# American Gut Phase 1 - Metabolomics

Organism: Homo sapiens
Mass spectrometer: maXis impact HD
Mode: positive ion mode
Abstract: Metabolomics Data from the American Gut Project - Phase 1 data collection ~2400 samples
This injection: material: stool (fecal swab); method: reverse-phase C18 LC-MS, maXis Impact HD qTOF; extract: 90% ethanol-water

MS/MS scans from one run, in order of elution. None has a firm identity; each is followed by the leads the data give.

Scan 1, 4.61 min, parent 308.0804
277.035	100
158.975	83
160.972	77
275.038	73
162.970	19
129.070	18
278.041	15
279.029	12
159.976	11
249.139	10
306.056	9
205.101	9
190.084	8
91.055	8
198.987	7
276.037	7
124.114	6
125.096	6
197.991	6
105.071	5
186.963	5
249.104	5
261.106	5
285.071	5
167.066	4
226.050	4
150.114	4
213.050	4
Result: By mass alone: 129.070 C10H9+, 125.096 C8H13O+.

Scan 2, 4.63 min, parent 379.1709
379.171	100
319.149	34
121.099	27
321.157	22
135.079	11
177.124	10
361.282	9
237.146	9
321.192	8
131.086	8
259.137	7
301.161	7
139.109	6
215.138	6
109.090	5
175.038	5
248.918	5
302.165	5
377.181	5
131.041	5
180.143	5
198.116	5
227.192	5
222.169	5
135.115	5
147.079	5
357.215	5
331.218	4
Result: Peaks explained: 319.149 C16H24NaO5+, 121.099 C9H13+. Ion formula probably C18H28NaO7+.

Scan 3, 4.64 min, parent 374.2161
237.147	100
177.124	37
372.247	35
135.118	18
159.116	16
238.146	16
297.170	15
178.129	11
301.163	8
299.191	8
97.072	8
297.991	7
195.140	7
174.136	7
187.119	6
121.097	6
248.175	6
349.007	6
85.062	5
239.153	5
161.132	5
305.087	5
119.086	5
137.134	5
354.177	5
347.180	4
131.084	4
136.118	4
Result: Ion formula C18H32NO7+; adduct and structure open.

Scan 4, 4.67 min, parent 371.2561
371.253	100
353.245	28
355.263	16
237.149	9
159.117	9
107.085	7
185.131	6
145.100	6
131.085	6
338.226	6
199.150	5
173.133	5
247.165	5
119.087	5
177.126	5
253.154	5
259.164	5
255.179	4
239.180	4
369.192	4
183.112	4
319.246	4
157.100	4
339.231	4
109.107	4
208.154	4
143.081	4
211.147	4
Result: Ion formula C24H35O3+; adduct and structure open.

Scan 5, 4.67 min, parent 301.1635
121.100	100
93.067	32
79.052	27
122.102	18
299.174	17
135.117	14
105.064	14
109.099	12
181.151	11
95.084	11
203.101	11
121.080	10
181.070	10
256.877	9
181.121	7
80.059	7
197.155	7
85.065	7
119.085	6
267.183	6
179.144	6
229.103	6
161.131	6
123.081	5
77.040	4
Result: Assigned ions: 121.100 C9H13+, 79.052 C6H7+. Ion formula probably C15H25O6+.

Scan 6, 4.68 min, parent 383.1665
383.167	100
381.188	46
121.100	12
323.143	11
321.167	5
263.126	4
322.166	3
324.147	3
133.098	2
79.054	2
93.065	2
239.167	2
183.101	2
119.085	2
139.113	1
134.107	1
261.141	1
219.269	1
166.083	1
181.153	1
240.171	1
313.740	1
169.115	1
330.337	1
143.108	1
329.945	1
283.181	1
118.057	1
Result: Main product ions: 323.143 C15H24NaO6+, 321.167 C16H26NaO5+, 121.100 C9H13+. Ion C17H28NaO8+, likely [M+Na]+ of C17H28O8; structure open.

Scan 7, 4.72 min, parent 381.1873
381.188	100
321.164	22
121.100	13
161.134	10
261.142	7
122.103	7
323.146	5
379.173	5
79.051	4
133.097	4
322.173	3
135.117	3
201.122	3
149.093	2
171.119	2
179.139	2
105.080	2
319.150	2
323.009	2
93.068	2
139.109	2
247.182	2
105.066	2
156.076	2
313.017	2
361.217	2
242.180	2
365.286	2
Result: Fragment formulas: 321.164 C16H26NaO5+, 261.142 C14H22NaO3+, 121.100 C9H13+. Ion formula probably C18H30NaO7+.

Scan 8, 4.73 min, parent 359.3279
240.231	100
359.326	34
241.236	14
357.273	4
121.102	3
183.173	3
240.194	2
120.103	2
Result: Candidate ion formulas, none certain: C20H43N2O3+, score 0.11.

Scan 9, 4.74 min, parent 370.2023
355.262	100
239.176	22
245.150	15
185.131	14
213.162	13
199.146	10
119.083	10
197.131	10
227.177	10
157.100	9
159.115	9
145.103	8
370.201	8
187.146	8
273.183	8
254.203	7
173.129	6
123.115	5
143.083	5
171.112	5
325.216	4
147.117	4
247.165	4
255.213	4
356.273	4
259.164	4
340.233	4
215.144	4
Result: Ion formula probably C19H32NO4S+. This scan alone may not settle the call. Some main peaks are unassigned, so the spectrum may be mixed.

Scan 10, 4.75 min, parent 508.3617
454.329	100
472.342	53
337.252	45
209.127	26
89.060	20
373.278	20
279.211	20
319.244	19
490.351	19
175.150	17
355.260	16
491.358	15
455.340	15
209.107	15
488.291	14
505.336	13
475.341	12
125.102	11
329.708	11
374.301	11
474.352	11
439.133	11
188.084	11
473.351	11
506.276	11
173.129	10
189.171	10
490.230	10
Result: Main product ions: 490.351 C29H48NO5+, 454.329 C29H44NO3+, 374.301 C24H40NO2+, 319.244 C17H35O5+, 279.211 C21H27+. Ion formula probably C29H50NO6+.

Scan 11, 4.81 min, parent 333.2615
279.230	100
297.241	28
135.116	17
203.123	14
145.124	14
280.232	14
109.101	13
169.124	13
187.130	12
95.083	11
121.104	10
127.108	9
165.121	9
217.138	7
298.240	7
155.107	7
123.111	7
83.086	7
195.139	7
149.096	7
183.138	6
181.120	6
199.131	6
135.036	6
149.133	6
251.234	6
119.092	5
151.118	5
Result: Ion formula C18H37O5+; adduct and structure open. This scan alone may not settle the call.

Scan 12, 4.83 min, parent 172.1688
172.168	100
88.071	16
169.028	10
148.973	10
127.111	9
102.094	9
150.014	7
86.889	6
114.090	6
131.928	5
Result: Peaks explained: 127.111 C8H15O+, 114.090 C6H12NO+. Ion C10H22NO+, likely [M+H]+ of C10H21NO; structure open.

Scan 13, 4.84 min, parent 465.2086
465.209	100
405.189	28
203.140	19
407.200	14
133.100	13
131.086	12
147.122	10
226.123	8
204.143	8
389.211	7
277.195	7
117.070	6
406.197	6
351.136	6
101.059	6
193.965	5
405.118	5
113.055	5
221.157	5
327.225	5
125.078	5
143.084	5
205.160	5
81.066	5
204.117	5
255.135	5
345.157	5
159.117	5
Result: Peaks explained: 405.189 C22H29O7+, 277.195 C21H25+, 203.140 C12H20NaO+, 133.100 C10H13+. Ion formula probably C22H34NaO9+.

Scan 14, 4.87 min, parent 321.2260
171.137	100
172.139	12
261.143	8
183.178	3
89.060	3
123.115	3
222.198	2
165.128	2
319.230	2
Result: Likely 2-[2-[2-(2-hydroxyethoxy)ethoxy]ethoxy]ethyl octanoate, CCCCCCCC(=O)OCCOCCOCCOCCO (C16H32O6, [M+H]+). Likely class: Fatty Acyls. This scan alone may not settle the call.
Candidates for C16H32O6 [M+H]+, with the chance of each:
- 2-[2-[2-(2-hydroxyethoxy)ethoxy]ethoxy]ethyl octanoate, CCCCCCCC(=O)OCCOCCOCCOCCO, p=74%
- something else, p=26%

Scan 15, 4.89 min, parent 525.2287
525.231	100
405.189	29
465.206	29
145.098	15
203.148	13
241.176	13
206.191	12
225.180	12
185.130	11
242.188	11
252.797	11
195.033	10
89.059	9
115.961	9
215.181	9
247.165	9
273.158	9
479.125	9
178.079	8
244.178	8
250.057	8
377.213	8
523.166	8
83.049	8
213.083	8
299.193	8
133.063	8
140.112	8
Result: Losses from the precursor: C2H4O2 to 465.206. By mass alone: 89.059 C4H9O2+.

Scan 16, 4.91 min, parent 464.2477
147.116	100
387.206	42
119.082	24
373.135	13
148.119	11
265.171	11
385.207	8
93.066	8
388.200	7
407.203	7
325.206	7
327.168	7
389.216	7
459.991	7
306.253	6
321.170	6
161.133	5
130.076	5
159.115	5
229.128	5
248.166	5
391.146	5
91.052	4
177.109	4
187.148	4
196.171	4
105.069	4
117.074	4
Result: Ion formula C21H38NO10+; adduct and structure open. This scan alone may not settle the call.

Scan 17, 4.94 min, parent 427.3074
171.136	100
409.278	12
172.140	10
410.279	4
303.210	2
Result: Candidate ion formulas, none certain: C25H39N4O2+, score 0.14.

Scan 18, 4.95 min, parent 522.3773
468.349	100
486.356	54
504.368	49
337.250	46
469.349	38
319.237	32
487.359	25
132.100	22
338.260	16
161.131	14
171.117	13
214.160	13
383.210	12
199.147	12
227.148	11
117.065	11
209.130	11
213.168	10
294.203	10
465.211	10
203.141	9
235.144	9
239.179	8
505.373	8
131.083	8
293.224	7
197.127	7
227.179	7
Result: Fragment formulas: 504.368 C30H50NO5+, 486.356 C30H48NO4+. Ion formula C30H52NO6+; adduct and structure open.

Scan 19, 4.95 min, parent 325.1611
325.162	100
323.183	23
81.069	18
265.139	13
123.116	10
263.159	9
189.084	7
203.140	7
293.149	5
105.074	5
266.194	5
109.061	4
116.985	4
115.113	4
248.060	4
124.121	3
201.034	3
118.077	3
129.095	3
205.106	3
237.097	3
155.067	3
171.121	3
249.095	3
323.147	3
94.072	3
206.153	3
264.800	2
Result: Ion formula probably C15H26NaO6+. This scan alone may not settle the call.
